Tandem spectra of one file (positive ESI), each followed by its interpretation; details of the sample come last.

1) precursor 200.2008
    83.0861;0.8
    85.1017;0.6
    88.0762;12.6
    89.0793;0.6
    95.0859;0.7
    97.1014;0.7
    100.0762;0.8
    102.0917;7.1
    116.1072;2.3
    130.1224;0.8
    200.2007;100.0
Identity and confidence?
[M+H]+ of C12H25NO; probably Dodecanamide, CCCCCCCCCCCC(N)=O or a near isomer. Class: Fatty Acyls. It comes off at 5.1 min.
Ranked candidates for C12H25NO [M+H]+: Dodecanamide, CCCCCCCCCCCC(N)=O, p=0.82; something else, p=0.18

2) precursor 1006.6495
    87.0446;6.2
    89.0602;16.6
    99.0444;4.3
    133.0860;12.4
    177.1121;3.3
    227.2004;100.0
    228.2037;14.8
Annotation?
Best ion formula, uncertain: C46H97NNaO20+. Another ion of the same compound would help confirm this. It comes off at 5.3 min.

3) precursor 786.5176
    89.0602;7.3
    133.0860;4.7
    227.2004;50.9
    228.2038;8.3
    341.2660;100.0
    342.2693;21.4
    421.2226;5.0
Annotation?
Best ion formula, uncertain: C38H76NO15+. A better scan would help confirm this. It comes off at 5.3 min.

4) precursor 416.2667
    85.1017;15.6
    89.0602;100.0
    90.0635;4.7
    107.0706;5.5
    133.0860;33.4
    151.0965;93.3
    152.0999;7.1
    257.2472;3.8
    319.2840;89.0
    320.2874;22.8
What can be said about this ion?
[M+NH4]+ of C18H38O7S; probably 2-[2-(2-dodecoxyethoxy)ethoxy]ethyl hydrogen sulfate, CCCCCCCCCCCCOCCOCCOCCOS(=O)(=O)O or a near isomer. Class: Organic sulfuric acids and derivatives. It comes off at 5.3 min.
Ranked candidates for C18H38O7S [M+NH4]+: 2-[2-(2-dodecoxyethoxy)ethoxy]ethyl hydrogen sulfate, CCCCCCCCCCCCOCCOCCOCCOS(=O)(=O)O, p=0.70; something else, p=0.30

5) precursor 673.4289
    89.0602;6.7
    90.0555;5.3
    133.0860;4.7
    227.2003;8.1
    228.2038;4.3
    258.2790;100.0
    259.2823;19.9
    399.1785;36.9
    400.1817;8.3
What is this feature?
Low-mass fragments fit 90.0555 C3H8NO2+, 89.0602 C4H9O2+. It comes off at 5.2 min.

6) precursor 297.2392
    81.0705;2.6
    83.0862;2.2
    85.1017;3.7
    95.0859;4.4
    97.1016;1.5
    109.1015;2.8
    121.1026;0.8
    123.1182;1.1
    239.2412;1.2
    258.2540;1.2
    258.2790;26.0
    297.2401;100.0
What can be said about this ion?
Best ion formula, uncertain: C16H34NaO3+. Another ion of the same compound would help confirm this. It comes off at 5.2 min.

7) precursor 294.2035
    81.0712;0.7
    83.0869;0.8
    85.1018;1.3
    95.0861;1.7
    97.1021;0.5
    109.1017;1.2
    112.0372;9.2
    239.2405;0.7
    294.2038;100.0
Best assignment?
Best ion formula, uncertain: C15H29NNaO3+. A better scan would help confirm this. It comes off at 5.2 min.
Ranked candidates for C15H29NO3 [M+Na]+: N-Dodecanoyl-N-methylglycine, CCCCCCCCCCCC(=O)N(C)CC(=O)O, p=0.09; 2-(dodecanoylamino)propanoic acid, CCCCCCCCCCCC(=O)NC(C)C(=O)O, p=0.09; something else, p=0.82

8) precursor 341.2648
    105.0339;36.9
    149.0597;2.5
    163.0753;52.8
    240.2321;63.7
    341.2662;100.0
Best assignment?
Best ion formula, uncertain: C18H38NaO4+. Another ion of the same compound would help confirm this. It comes off at 5.3 min.

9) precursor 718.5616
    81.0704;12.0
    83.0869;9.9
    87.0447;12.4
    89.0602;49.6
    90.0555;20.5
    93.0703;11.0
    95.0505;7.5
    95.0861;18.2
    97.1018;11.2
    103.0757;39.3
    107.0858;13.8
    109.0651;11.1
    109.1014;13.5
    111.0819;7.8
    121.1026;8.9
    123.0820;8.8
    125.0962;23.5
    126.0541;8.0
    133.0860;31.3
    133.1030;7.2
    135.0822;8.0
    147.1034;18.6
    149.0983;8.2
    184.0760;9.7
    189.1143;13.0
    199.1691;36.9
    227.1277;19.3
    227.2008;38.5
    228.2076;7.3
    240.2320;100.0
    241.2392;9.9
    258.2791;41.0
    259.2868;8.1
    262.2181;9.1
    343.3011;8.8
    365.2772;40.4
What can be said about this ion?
Low-mass fragments fit 133.0860 C6H13O3+, 103.0757 C5H11O2+, 89.0602 C4H9O2+. It comes off at 5.2 min.

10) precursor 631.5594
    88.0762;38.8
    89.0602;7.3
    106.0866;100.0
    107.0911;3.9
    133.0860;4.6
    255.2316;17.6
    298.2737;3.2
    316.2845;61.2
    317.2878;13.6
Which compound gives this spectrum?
The ion at 316.2845 would be the monomer if this is a proton-bound dimer. Low-mass fragments fit 106.0866 C4H12NO2+, 89.0602 C4H9O2+, 88.0762 C4H10NO+. It comes off at 5.3 min.

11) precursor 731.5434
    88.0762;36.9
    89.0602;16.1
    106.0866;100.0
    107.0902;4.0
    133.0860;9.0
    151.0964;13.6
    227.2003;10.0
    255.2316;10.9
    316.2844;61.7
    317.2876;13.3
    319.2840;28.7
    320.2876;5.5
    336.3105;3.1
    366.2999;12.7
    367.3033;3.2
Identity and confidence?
Low-mass fragments fit 106.0866 C4H12NO2+, 89.0602 C4H9O2+, 88.0762 C4H10NO+. It comes off at 5.3 min.

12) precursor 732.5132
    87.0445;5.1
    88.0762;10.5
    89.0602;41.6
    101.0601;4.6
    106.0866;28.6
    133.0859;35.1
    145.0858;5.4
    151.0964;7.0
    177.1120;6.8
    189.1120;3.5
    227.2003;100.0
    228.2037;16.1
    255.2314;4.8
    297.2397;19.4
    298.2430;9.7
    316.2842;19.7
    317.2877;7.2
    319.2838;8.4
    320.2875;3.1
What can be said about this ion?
Best ion formula, uncertain: C35H74NO14+. A better scan would help confirm this. It comes off at 5.2 min.

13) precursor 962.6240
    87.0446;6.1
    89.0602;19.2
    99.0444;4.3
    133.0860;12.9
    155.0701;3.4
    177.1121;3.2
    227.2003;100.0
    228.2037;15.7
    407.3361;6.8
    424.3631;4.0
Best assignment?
Best ion formula, uncertain: C44H93NNaO19+. Another ion of the same compound would help confirm this. It comes off at 5.3 min.

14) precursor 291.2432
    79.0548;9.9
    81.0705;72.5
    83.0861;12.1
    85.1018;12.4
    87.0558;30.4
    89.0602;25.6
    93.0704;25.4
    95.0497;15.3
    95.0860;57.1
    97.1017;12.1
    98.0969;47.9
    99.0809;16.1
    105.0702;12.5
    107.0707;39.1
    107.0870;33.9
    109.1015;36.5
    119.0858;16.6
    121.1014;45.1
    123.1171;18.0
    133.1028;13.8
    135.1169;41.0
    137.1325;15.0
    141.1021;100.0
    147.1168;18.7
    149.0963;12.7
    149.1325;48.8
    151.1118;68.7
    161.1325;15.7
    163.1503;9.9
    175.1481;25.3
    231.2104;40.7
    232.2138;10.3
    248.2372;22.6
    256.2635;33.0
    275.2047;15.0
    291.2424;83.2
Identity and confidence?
Precursor loses HNCO to 248.2372. Best ion formula, uncertain: C18H31N2O+. It comes off at 5.2 min.

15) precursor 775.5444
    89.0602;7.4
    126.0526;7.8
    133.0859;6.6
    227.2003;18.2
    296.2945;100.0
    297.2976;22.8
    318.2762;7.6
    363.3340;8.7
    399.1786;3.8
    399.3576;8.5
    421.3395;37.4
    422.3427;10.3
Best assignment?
Best ion formula, uncertain: C38H79O15+. A better scan would help confirm this. Some main peaks are unassigned, so the spectrum may be mixed. It comes off at 5.2 min.

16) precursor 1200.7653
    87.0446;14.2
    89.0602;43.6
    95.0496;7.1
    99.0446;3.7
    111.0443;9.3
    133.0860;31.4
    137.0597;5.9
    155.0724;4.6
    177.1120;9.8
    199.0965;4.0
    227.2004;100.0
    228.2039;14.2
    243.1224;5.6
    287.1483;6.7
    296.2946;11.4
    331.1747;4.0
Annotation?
Low-mass fragments fit 133.0860 C6H13O3+, 89.0602 C4H9O2+, 87.0446 C4H7O2+. It comes off at 5.2 min.

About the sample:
Sample origin: Homo sapiens
MS platform: Q Exactive
Preparation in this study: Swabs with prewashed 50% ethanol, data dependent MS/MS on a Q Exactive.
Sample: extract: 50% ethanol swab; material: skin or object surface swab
Data set: MS Group 4 Person 4.1 through 4.4
Repository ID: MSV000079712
